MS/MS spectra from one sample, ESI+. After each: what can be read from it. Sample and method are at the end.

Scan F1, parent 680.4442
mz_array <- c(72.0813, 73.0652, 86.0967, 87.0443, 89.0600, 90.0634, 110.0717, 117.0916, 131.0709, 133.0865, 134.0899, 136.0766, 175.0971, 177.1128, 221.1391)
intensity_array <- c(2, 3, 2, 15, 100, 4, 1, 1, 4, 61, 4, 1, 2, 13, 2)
ion <- c(NA, NA, NA, "C4H7O2+", "C4H9O2+", NA, NA, NA, NA, "C6H13O3+", NA, NA, NA, "C8H17O4+", NA)
Likely formula C30H62O15 ([M+NH4]+, ion C30H66NO15+). Estimated probability 0.87. tR 2.8 min.
Ranked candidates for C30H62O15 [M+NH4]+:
CCOCCOCCOCCOCCOCCOCCOCCOCCOCCOCCOCCOCCOCCOCCO (0.43)
OCCOCCOCCOCCOCCOCCOCCCCOCCOCCOCCOCCOCCOCCOCCO (0.17)
something else (0.40)

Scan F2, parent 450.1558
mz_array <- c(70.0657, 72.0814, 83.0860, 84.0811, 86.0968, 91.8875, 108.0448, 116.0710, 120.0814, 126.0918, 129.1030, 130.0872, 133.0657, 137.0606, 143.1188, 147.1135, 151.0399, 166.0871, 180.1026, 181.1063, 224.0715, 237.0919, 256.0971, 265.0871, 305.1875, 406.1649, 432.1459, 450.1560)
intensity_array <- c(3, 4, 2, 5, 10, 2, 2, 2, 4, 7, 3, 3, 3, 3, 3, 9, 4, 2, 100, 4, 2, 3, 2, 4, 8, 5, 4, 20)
ion <- c(NA, "C4H10N+", NA, "C5H10N+", "C5H12N+", NA, NA, NA, NA, "C7H12NO+", NA, NA, NA, NA, NA, NA, NA, NA, "C10H14NO2+", NA, NA, NA, NA, "C17H13O3+ loss of C8H11NO4", NA, NA, NA, "C25H24NO7+ precursor")
Likely formula C25H23NO7 ([M+H]+, ion C25H24NO7+). Estimated probability 0.75. tR 2.9 min.

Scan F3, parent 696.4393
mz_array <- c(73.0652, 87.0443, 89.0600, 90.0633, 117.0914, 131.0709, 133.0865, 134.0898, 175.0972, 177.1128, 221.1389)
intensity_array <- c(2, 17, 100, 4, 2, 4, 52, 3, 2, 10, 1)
ion <- c(NA, "C4H7O2+", "C4H9O2+", NA, NA, "C6H11O3+", "C6H13O3+", NA, NA, "C8H17O4+", NA)
Likely HO-PEG15-OH, OCCOCCOCCOCCOCCOCCOCCOCCOCCOCCOCCOCCOCCOCCOCCO (C30H62O16, [M+NH4]+). Estimated probability 0.89. tR 2.9 min.
Ranked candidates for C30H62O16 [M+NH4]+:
HO-PEG15-OH, OCCOCCOCCOCCOCCOCCOCCOCCOCCOCCOCCOCCOCCOCCOCCO (0.89)
something else (0.11)

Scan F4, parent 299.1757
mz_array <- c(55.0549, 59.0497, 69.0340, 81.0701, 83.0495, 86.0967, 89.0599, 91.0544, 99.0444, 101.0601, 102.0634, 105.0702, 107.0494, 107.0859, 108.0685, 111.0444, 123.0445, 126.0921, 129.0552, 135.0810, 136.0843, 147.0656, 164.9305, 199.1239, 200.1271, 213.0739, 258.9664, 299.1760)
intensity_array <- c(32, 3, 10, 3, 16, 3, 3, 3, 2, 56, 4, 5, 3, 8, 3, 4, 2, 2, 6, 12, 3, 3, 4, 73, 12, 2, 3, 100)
By mass alone: 135.0810 C9H11O+, 111.0444 C6H7O2+, 107.0859 C8H11+, 105.0702 C8H9+, 101.0601 C5H9O2+, 83.0495 C5H7O+, 69.0340 C4H5O+, 55.0549 C4H7+. Ranked ion formulas (unconfirmed): C18H23N2O2+, score 0.39. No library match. tR 2.9 min.

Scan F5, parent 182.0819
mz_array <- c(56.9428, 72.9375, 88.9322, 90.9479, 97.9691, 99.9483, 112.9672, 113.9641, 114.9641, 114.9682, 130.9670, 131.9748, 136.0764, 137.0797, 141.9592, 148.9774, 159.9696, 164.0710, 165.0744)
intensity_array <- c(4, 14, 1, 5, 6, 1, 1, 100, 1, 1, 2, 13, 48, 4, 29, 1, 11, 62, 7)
Ion formula probably C9H12NO3+. Much of the strong signal is not assigned to this ion. tR 2.9 min.

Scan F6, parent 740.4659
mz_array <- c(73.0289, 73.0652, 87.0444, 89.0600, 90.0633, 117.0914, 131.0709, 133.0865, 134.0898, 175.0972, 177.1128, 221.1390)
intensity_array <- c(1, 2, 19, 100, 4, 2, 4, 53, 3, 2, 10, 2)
ion <- c(NA, NA, "C4H7O2+", "C4H9O2+", NA, NA, "C6H11O3+", "C6H13O3+", NA, NA, "C8H17O4+", NA)
Likely HO-PEG16-OH, OCCOCCOCCOCCOCCOCCOCCOCCOCCOCCOCCOCCOCCOCCOCCOCCO (C32H66O17, [M+NH4]+). Estimated probability 0.84. tR 2.9 min.
Ranked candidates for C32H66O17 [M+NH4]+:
HO-PEG16-OH, OCCOCCOCCOCCOCCOCCOCCOCCOCCOCCOCCOCCOCCOCCOCCOCCO (0.84)
something else (0.16)

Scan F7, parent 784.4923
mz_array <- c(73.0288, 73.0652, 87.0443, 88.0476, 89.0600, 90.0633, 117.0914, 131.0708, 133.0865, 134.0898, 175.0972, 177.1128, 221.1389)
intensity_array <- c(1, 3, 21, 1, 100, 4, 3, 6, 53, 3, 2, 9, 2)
ion <- c(NA, NA, "C4H7O2+", NA, "C4H9O2+", NA, NA, "C6H11O3+", "C6H13O3+", NA, NA, "C8H17O4+", NA)
Likely HO-PEG17-OH, OCCOCCOCCOCCOCCOCCOCCOCCOCCOCCOCCOCCOCCOCCOCCOCCOCCO (C34H70O18, [M+NH4]+). Estimated probability 0.87. tR 3.0 min.
Ranked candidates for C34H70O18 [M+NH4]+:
HO-PEG17-OH, OCCOCCOCCOCCOCCOCCOCCOCCOCCOCCOCCOCCOCCOCCOCCOCCOCCO (0.87)
something else (0.13)

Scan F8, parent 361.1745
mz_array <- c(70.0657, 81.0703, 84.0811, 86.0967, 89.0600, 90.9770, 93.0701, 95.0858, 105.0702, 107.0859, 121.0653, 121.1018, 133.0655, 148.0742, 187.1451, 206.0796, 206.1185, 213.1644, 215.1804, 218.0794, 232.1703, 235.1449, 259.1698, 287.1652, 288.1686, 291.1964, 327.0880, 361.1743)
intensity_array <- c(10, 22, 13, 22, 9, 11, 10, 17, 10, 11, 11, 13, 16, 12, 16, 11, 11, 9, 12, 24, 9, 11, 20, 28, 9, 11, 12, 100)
ion <- c("C4H8N+", "C6H9+", "C5H10N+", "C5H12N+", NA, NA, "C7H9+", "C7H11+", "C8H9+", "C8H11+", "C8H9O+", "C9H13+", "C9H9O+", "C7H11NNaO+", "C9H19N2O2+ loss of C8H7NaO3", "C9H13NNaO3+ loss of C8H13NO2", "C12H16NO2+ loss of C5H10NNaO3", "C16H21+ loss of CH5N2NaO5", "C16H23+ loss of CH3N2NaO5", "C10H13NNaO3+ loss of C7H13NO2", "C15H22NO+ loss of C2H4NNaO4", "C13H19N2O2+ loss of C4H7NaO3", NA, NA, NA, NA, NA, "C17H26N2NaO5+ precursor")
Ion formula probably C17H26N2NaO5+. Another ion of the same compound would help confirm this. Estimated probability 0.84. tR 3.0 min.

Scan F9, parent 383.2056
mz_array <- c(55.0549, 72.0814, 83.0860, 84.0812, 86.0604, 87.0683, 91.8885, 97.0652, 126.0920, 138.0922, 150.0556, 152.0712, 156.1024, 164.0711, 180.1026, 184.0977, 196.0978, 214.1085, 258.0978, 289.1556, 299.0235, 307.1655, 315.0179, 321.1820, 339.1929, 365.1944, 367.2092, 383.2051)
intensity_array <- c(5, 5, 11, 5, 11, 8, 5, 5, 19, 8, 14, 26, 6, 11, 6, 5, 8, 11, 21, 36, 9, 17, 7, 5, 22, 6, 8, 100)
Neutral losses: H2O to 365.1944. By mass alone: 156.1024 C8H14NO2+, 152.0712 C8H10NO2+, 138.0922 C8H12NO+, 126.0920 C7H12NO+, 97.0652 C6H9O+, 86.0604 C4H8NO+, 84.0812 C5H10N+, 83.0860 C6H11+, 72.0814 C4H10N+, 55.0549 C4H7+. No confident formula. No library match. tR 3.0 min.

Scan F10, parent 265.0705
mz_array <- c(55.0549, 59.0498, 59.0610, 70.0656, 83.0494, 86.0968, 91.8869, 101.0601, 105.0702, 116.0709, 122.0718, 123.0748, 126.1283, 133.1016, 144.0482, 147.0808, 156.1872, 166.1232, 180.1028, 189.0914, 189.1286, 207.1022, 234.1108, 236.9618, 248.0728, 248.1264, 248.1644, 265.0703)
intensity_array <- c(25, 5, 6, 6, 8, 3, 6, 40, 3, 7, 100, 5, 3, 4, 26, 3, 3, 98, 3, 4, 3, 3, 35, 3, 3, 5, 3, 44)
Ion formula C12H10N4NaO2+; adduct and structure open. Another ion of the same compound would help confirm this. tR 3.0 min.

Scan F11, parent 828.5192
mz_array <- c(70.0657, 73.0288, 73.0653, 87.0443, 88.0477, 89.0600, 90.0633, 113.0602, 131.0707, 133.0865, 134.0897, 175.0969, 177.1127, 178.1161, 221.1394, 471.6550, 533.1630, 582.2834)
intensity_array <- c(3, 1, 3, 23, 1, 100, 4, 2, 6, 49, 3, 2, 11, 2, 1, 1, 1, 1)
ion <- c(NA, NA, NA, "C4H7O2+", NA, "C4H9O2+", NA, NA, "C6H11O3+", "C6H13O3+", NA, NA, "C8H17O4+", NA, NA, NA, NA, NA)
Likely OCCOCCOCCOCCOCCOCCOCCOCCOCCOCCOCCOCCOCCOCCOCCOCCOCCOCCO (C36H74O19, [M+NH4]+). Estimated probability 0.70. tR 3.0 min.
Ranked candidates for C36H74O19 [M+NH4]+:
OCCOCCOCCOCCOCCOCCOCCOCCOCCOCCOCCOCCOCCOCCOCCOCCOCCOCCO (0.70)
something else (0.30)

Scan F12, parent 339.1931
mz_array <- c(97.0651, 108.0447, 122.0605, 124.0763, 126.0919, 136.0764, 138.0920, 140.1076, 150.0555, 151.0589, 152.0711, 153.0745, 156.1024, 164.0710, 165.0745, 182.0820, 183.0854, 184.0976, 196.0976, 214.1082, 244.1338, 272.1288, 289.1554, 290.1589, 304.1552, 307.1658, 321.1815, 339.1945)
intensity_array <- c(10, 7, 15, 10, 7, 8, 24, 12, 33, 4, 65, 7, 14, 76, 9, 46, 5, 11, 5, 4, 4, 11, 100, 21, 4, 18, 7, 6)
Ranked ion formulas (unconfirmed): C17H27N2O5+, score 0.67. The first would be C17H26N2O5 as [M+H]+. Under C17H27N2O5+: main product ions: 321.1815 C17H25N2O4+, 307.1658 C16H23N2O4+, 304.1552 C17H22NO4+, 289.1554 C16H21N2O3+, 272.1288 C16H18NO3+, 244.1338 C15H18NO2+, 214.1082 C10H16NO4+, 196.0976 C10H14NO3+, 184.0976 C9H14NO3+, 182.0820 C9H12NO3+, 164.0710 C9H10NO2+, 156.1024 C8H14NO2+, 152.0711 C8H10NO2+, 150.0555 C8H8NO2+, 140.1076 C8H14NO+, 138.0920 C8H12NO+, 136.0764 C8H10NO+, 126.0919 C7H12NO+, 124.0763 C7H10NO+, 122.0605 C7H8NO+, 108.0447 C6H6NO+, 97.0651 C6H9O+. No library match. tR 3.0 min.

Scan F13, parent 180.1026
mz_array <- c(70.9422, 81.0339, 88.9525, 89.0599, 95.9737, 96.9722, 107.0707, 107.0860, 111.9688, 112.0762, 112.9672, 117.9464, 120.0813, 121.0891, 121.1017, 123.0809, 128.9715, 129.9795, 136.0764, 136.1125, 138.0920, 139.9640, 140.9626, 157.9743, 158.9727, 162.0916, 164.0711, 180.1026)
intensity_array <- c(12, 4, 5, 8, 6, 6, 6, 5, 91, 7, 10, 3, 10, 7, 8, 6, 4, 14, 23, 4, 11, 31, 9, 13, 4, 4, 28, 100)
Ion formula probably C10H14NO2+. tR 3.0 min.

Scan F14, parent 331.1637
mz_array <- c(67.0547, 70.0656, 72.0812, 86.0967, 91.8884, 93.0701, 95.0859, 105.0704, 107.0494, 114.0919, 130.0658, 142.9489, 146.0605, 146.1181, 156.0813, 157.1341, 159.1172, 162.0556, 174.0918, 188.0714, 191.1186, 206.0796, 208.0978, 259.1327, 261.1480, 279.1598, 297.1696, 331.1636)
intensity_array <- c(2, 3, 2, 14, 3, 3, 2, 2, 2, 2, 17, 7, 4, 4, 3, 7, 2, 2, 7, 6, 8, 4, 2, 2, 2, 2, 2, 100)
ion <- c("C5H7+", "C4H8N+", "C4H10N+", "C5H12N+", NA, "C7H9+", "C7H11+", "C8H9+", "C7H7O+", "C6H12NO+", "C9H8N+", NA, "C9H8NO+ loss of C7H16NNaO3", "C7H16NO2+ loss of C9H8NNaO2", "C11H10N+ loss of C5H14NNaO4", "C8H17N2O+ loss of C8H7NaO3", "C12H15+ loss of C4H9N2NaO4", "C9H8NO2+ loss of C7H16NNaO2", "C11H12NO+ loss of C5H12NNaO3", "C11H10NO2+ loss of C5H14NNaO2", "C11H15N2O+ loss of C5H9NaO3", "C9H13NNaO3+ loss of C7H11NO", "C11H14NO3+ loss of C5H10NNaO", NA, "C14H22NaO3+ loss of C2H2N2O", "C16H23O4+ loss of HN2Na", NA, "C16H24N2NaO4+ precursor")
Ion formula probably C16H24N2NaO4+. This scan alone may not settle the call. Estimated probability 0.75. tR 3.0 min.

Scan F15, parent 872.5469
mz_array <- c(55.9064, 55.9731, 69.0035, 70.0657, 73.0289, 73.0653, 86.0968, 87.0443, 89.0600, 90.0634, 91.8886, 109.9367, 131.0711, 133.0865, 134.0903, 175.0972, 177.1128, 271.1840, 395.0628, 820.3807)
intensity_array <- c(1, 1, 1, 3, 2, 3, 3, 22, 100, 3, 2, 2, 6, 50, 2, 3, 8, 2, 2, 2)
ion <- c(NA, NA, NA, NA, NA, NA, NA, "C4H7O2+", "C4H9O2+", NA, NA, NA, "C6H11O3+", "C6H13O3+", NA, NA, "C8H17O4+", NA, NA, NA)
Likely OCCOCCOCCOCCOCCOCCOCCOCCOCCOCCOCCOCCOCCOCCOCCOCCOCCOCCOCCO (C38H78O20, [M+NH4]+). Estimated probability 0.72. tR 3.0 min.
Ranked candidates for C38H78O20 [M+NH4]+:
OCCOCCOCCOCCOCCOCCOCCOCCOCCOCCOCCOCCOCCOCCOCCOCCOCCOCCOCCO (0.72)
something else (0.28)

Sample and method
Sample origin: Homo sapiens
Acquired on: Q Exactive
Treatment: vegan diet
Material form: aqueous
Method: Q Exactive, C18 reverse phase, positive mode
Material: feces
Extract: methanol-water (1:1)
Dataset: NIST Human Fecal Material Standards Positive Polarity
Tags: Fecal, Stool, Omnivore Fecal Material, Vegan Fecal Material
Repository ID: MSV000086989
